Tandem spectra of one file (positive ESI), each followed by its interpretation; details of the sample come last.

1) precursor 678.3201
110.0716 / 6 C5H8N3+
130.0500 / 8 C5H8NO3+
147.0764 / 34 C5H11N2O3+
189.0770 / 3
190.0605 / 4 C9H8N3O2+
193.0722 / 7 C8H9N4O2+
217.0724 / 12 C10H9N4O2+
227.1023 / 11 C10H15N2O4+
235.0828 / 74 C10H11N4O3+
244.1293 / 100 C10H18N3O4+
292.1035 / 5
294.1197 / 11 C12H16N5O4+
304.1038 / 75
305.0878 / 3
322.1145 / 70
357.2149 / 5 C17H25N8O+
389.1935 / 18 C18H25N6O4+
407.2037 / 21
417.1883 / 27
435.1985 / 41
661.2882 / 4
678.3204 / 52 C29H44N9O10+ (precursor)
Annotation: Best ion formula, uncertain: C29H44N9O10+. Likely class: Polypeptides. (p = 0.85). Elutes at 1.6 min.

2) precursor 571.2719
84.0810 / 2
86.0966 / 10 C5H12N+
127.0866 / 3
129.1022 / 5 C6H13N2O+
155.0818 / 2
185.0559 / 5 C7H9N2O4+
187.1079 / 100 C8H15N2O3+
240.0980 / 3
245.1858 / 3
258.1087 / 3
268.0929 / 30 C11H14N3O5+
286.1039 / 12 C11H16N3O6+
339.1683 / 3
367.1617 / 12 C16H23N4O6+
Annotation: Likely formula C24H38N6O10 ([M+H]+, ion C24H39N6O10+). (p = 0.82). Elutes at 1.6 min.

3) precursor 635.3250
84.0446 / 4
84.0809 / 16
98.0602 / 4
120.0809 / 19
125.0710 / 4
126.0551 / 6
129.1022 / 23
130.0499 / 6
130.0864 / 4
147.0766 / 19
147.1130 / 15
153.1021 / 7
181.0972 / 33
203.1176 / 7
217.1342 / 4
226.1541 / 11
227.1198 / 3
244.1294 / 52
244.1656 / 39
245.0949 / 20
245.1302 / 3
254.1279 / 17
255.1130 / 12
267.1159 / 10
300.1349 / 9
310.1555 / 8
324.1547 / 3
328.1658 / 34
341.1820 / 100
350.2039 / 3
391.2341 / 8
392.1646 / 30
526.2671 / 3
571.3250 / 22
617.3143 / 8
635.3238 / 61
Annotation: Fragments with one fitting formula: 153.1021 C8H13N2O+, 147.1130 C6H15N2O2+, 147.0766 C5H11N2O3+, 130.0499 C5H8NO3+, 129.1022 C6H13N2O+, 126.0551 C6H8NO2+, 120.0809 C8H10N+, 84.0809 C5H10N+. Possible markers: 120.0809 (phenylalanine immonium), 84.0809 (lysine or pipecolate immonium). Elutes at 1.7 min.

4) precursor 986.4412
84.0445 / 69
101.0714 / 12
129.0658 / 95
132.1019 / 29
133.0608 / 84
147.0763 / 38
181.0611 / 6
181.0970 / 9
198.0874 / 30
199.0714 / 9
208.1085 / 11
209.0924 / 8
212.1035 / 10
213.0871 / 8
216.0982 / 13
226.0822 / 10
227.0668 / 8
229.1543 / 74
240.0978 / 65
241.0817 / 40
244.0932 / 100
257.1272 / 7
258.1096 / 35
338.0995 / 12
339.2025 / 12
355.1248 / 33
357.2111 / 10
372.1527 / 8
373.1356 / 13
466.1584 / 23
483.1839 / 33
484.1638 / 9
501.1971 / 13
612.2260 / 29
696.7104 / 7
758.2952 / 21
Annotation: Fragments with one fitting formula: 147.0763 C5H11N2O3+, 132.1019 C6H14NO2+, 129.0658 C5H9N2O2+, 101.0714 C4H9N2O+, 84.0445 C4H6NO+. Possible markers: 84.0445 (glutamate or glutamine fragment). Elutes at 1.7 min.

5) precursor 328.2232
86.0965 / 66 C5H12N+
116.0706 / 100 C5H10NO2+
185.1649 / 75 C10H21N2O+
213.1598 / 26 C11H21N2O2+
229.1548 / 2
Annotation: [M+H]+ of C16H29N3O4; a weak lead is Leu-Val-Pro, CC(C)CC(N)C(=O)NC(C(=O)N1CCCC1C(=O)O)C(C)C or something close to it. Likely class: Carboxylic acids and derivatives. (p = 0.52). Elutes at 1.7 min.
Possible structures for C16H29N3O4 [M+H]+ (probability): Ile-Val-Pro, CCC(C)C(N)C(=O)NC(C(=O)N1CCCC1C(=O)O)C(C)C (0.10); Val-Ile-Pro, CCC(C)C(NC(=O)C(N)C(C)C)C(=O)N1CCCC1C(=O)O (0.08); Leu-Val-Pro, CC(C)CC(N)C(=O)NC(C(=O)N1CCCC1C(=O)O)C(C)C (0.06); Val-Leu-Pro, CC(C)CC(NC(=O)C(N)C(C)C)C(=O)N1CCCC1C(=O)O (0.04); not listed (0.72)

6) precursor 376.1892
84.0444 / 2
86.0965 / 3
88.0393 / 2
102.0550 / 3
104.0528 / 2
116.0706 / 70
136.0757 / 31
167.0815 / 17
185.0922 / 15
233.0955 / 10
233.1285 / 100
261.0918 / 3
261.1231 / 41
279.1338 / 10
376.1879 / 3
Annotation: Fragments with one fitting formula: 167.0815 C8H11N2O2+, 136.0757 C8H10NO+, 116.0706 C5H10NO2+. Possible markers: 136.0757 (tyrosine immonium). Ranked ion formulas (unconfirmed): C16H30N3O5S+ (score 0.11, explains 96%). Elutes at 1.7 min.

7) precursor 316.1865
86.0965 / 17 C5H12N+
87.0554 / 6 C3H7N2O+
116.0706 / 100 C5H10NO2+
128.1070 / 3
173.1285 / 72 C8H17N2O2+
201.1233 / 10 C9H17N2O3+
Annotation: [M+H]+ of C14H25N3O5; a weak lead is Val-Thr-Pro, CC(C)C(N)C(=O)NC(C(=O)N1CCCC1C(=O)O)C(C)O or something close to it. Likely class: Carboxylic acids and derivatives. (p = 0.51). Elutes at 1.7 min.
Possible structures for C14H25N3O5 [M+H]+ (probability): Thr-Val-Pro, CC(C)C(NC(=O)C(N)C(C)O)C(=O)N1CCCC1C(=O)O (0.29); Val-Thr-Pro, CC(C)C(N)C(=O)NC(C(=O)N1CCCC1C(=O)O)C(C)O (0.05); Leu-Ser-Pro, CC(C)CC(N)C(=O)NC(CO)C(=O)N1CCCC1C(=O)O (0.04); Ser-Leu-Pro, CC(C)CC(NC(=O)C(N)CO)C(=O)N1CCCC1C(=O)O (0.04); not listed (0.58)

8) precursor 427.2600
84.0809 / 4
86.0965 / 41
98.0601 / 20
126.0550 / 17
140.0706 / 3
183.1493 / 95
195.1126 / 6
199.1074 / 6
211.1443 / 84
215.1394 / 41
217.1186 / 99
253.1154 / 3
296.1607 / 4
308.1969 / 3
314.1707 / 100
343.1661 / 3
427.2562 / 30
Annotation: Fragments with one fitting formula: 126.0550 C6H8NO2+, 98.0601 C5H8NO+, 86.0965 C5H12N+. Possible markers: 86.0965 (leucine or isoleucine immonium). Elutes at 1.7 min.

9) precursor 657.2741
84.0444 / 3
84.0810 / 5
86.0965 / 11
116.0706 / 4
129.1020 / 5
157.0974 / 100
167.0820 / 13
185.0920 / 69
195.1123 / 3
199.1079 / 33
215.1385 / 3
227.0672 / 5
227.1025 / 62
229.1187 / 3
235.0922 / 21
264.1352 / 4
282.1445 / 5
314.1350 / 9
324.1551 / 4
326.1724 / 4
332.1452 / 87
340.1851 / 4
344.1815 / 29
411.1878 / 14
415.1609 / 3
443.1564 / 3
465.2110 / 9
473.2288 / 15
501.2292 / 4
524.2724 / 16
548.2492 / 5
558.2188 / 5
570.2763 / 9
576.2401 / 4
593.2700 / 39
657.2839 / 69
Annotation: Fragments with one fitting formula: 167.0820 C8H11N2O2+, 157.0974 C7H13N2O2+, 86.0965 C5H12N+. Elutes at 1.8 min.

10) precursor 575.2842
84.0446 / 2
84.0811 / 6 C5H10N+
86.0965 / 18 C5H12N+
98.0600 / 11 C5H8NO+
101.0710 / 9 C4H9N2O+
115.0866 / 14 C5H11N2O+
118.0865 / 2
120.0809 / 78 C8H10N+
126.0550 / 10 C6H8NO2+
129.1023 / 12 C6H13N2O+
143.1178 / 13 C7H15N2O+
171.0768 / 3
171.1134 / 3
195.1129 / 8 C10H15N2O2+
198.1235 / 11 C9H16N3O2+
216.0978 / 18 C8H14N3O4+
217.0820 / 11 C8H13N2O5+
217.1339 / 100 C13H17N2O+
226.1190 / 44 C10H16N3O3+
229.1550 / 7 C11H21N2O3+
230.1579 / 3
234.1084 / 8 C8H16N3O5+
244.1286 / 3
245.1285 / 56 C14H17N2O2+
305.1594 / 3
313.1497 / 8
314.1353 / 11 C13H20N3O6+
323.1708 / 3
331.1612 / 62 C13H23N4O6+
341.1828 / 2
428.2142 / 65 C18H30N5O7+
442.2427 / 3
462.1968 / 6
470.2399 / 9 C24H32N5O5+
557.2726 / 6 C27H37N6O7+
575.2814 / 68 C27H39N6O8+ (precursor)
Annotation: Likely NC(=O)CCC(NC(=O)C1CCCN1C(=O)C1CCCN1C(=O)C(N)Cc1ccccc1)C(=O)NC(CO)C(=O)O or a close isomer (C27H38N6O8, [M+H]+). Likely class: Polypeptides. (p = 0.77). Elutes at 1.8 min.
Possible structures for C27H38N6O8 [M+H]+ (probability): NC(=O)CCC(NC(=O)C1CCCN1C(=O)C1CCCN1C(=O)C(N)Cc1ccccc1)C(=O)NC(CO)C(=O)O (0.77); not listed (0.23)

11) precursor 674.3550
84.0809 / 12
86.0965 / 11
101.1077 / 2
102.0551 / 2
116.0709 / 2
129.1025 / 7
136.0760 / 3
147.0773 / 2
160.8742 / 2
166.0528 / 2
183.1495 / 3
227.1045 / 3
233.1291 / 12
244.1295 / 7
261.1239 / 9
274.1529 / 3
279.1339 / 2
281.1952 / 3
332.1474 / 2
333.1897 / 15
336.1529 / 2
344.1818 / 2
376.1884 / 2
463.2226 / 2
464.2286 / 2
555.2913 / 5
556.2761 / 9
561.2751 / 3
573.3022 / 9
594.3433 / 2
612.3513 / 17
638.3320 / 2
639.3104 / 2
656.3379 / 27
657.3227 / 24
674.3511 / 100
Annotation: Fragments with one fitting formula: 136.0760 C8H10NO+, 129.1025 C6H13N2O+, 116.0709 C5H10NO2+, 102.0551 C4H8NO2+, 101.1077 C5H13N2+, 86.0965 C5H12N+, 84.0809 C5H10N+. Possible markers: 86.0965 (leucine or isoleucine immonium), 84.0809 (lysine or pipecolate immonium). Elutes at 1.8 min.

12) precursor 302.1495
84.0810 / 1
86.0966 / 9 C5H12N+
115.0868 / 1
125.0709 / 5 C6H9N2O+
130.0652 / 27 C9H8N+
132.0808 / 1
132.1019 / 2
143.1178 / 3 C7H15N2O+
144.0810 / 1
146.0602 / 4 C9H8NO+
157.1336 / 2
159.0919 / 4 C10H11N2+
170.0595 / 2 C11H8NO+
171.1130 / 2 C8H15N2O2+
185.1285 / 1
188.0707 / 44 C11H10NO2+
189.1234 / 1
203.1391 / 1
205.0973 / 37 C11H13N2O2+
256.1445 / 3 C15H18N3O+
284.1069 / 3
284.1396 / 1
302.1497 / 100 C16H20N3O3+ (precursor)
Annotation: [M+H]+ of C16H19N3O3; a weak lead is prolyltryptophan, O=C(O)C(Cc1c[nH]c2ccccc12)NC(=O)C1CCCN1 or something close to it. Likely class: Carboxylic acids and derivatives. (p = 0.69). Elutes at 1.9 min.
Possible structures for C16H19N3O3 [M+H]+ (probability): prolyltryptophan, O=C(O)C(Cc1c[nH]c2ccccc12)NC(=O)C1CCCN1 (0.69); not listed (0.31)

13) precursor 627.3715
86.0965 / 51 C5H12N+
98.0601 / 5 C5H8NO+
120.0658 / 3
126.0551 / 3
128.1069 / 5 C7H14NO+
169.1336 / 42 C9H17N2O+
171.1128 / 11 C8H15N2O2+
173.1285 / 9 C8H17N2O2+
181.0971 / 3
183.1492 / 60 C10H19N2O+
197.1284 / 56 C10H17N2O2+
199.1076 / 20 C9H15N2O3+
201.1232 / 9 C9H17N2O3+
211.1441 / 50 C11H19N2O2+
215.1391 / 15 C10H19N2O3+
217.1185 / 100 C9H17N2O4+
228.1707 / 5 C11H22N3O2+
257.1132 / 3
264.2069 / 10 C15H26N3O+
268.1659 / 10 C13H22N3O3+
292.2017 / 26 C16H26N3O2+
294.1809 / 31 C15H24N3O3+
298.1758 / 5 C14H24N3O4+
300.1548 / 7 C13H22N3O5+
310.2120 / 12 C16H28N3O3+
312.1913 / 51 C15H26N3O4+
318.1658 / 37 C13H24N3O6+
329.1817 / 6
365.2549 / 4
367.2332 / 8
383.2656 / 12 C19H35N4O4+
393.2498 / 22
411.2603 / 73
528.3029 / 10 C24H42N5O8+
609.3632 / 7
627.3716 / 77 C29H51N6O9+ (precursor)
Annotation: [M+H]+ of C29H50N6O9; a weak lead is CCC(C)C(NC(=O)C1CCCN1C(=O)C(N)C(C)C)C(=O)NC(C(=O)N1CCCC1C(=O)NC(C(=O)O)C(C)O)C(C)O or something close to it. Likely class: Polypeptides. (p = 0.52). Elutes at 1.9 min.
Possible structures for C29H50N6O9 [M+H]+ (probability): CCC(C)C(NC(=O)C1CCCN1C(=O)C(N)C(C)C)C(=O)NC(C(=O)N1CCCC1C(=O)NC(C(=O)O)C(C)O)C(C)O (0.26); CC(C)CC(NC(=O)C1CCCN1C(=O)C(N)C(C)C)C(=O)NC(C(=O)N1CCCC1C(=O)NC(C(=O)O)C(C)O)C(C)O (in silico) (0.06); not listed (0.68)

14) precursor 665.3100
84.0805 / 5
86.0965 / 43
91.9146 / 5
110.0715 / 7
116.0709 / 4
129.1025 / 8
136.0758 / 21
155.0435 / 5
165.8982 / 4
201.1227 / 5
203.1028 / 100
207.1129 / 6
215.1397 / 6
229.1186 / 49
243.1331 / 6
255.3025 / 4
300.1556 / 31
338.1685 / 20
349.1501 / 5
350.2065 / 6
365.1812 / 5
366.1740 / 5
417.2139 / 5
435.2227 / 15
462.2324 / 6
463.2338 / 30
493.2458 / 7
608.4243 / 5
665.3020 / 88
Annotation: Fragments with one fitting formula: 136.0758 C8H10NO+, 129.1025 C6H13N2O+, 110.0715 C5H8N3+, 86.0965 C5H12N+, 84.0805 C5H10N+. Possible markers: 136.0758 (tyrosine immonium), 86.0965 (leucine or isoleucine immonium). Elutes at 1.9 min.

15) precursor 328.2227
86.0965 / 14 C5H12N+
98.0600 / 3
116.0705 / 2
118.0863 / 5 C5H12NO2+
169.1336 / 13 C9H17N2O+
183.1137 / 3
183.1492 / 15 C10H19N2O+
197.1284 / 11 C10H17N2O2+
211.1442 / 15 C11H19N2O2+
215.1393 / 100 C10H19N2O3+
229.1548 / 79 C11H21N2O3+
328.2229 / 31 C16H30N3O4+ (precursor)
Annotation: [M+H]+ of C16H29N3O4; a weak lead is CCC(C)C(NC(=O)C1CCCN1C(=O)C(N)C(C)C)C(=O)O or something close to it. (p = 0.52). Elutes at 2.0 min.
Possible structures for C16H29N3O4 [M+H]+ (probability): Ile-Pro-Val, CCC(C)C(N)C(=O)N1CCCC1C(=O)NC(C(=O)O)C(C)C (0.28); Leu-Pro-Val, CC(C)CC(N)C(=O)N1CCCC1C(=O)NC(C(=O)O)C(C)C (0.14); Diprotin B, CC(C)CC(NC(=O)C1CCCN1C(=O)C(N)C(C)C)C(=O)O (0.08); CCC(C)C(NC(=O)C1CCCN1C(=O)C(N)C(C)C)C(=O)O (0.06); not listed (0.44)

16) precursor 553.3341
86.0965 / 3
130.0499 / 6 C5H8NO3+
147.0764 / 27 C5H11N2O3+
169.1335 / 3
183.1492 / 13 C10H19N2O+
197.1286 / 2
211.1441 / 18 C11H19N2O2+
227.1027 / 7 C10H15N2O4+
244.1292 / 100 C10H18N3O4+
310.2123 / 4
343.1977 / 4 C15H27N4O5+
553.3342 / 20 C26H45N6O7+ (precursor)
Annotation: [M+H]+ of C26H44N6O7; a weak lead is CC(C)CC(N)C(=O)N1CCCC1C(=O)NC(C(=O)N1CCCC1C(=O)NC(CCC(N)=O)C(=O)O)C(C)C or something close to it. (p = 0.54). Elutes at 2.0 min.
Possible structures for C26H44N6O7 [M+H]+ (probability): CC(C)CC(N)C(=O)N1CCCC1C(=O)NC(C(=O)N1CCCC1C(=O)NC(CCC(N)=O)C(=O)O)C(C)C (0.54); CCC(C)C(N)C(=O)N1CCCC1C(=O)NC(C(=O)N1CCCC1C(=O)NC(CCC(N)=O)C(=O)O)C(C)C (in silico) (0.07); not listed (0.39)

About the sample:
Source: Bacillus
Instrument: Q Exactive
Sample: setting: 37 C incubation; medium: M solid medium; strain: 6639
Data set: Bacillus 6639
Tags: Bacillus 6639
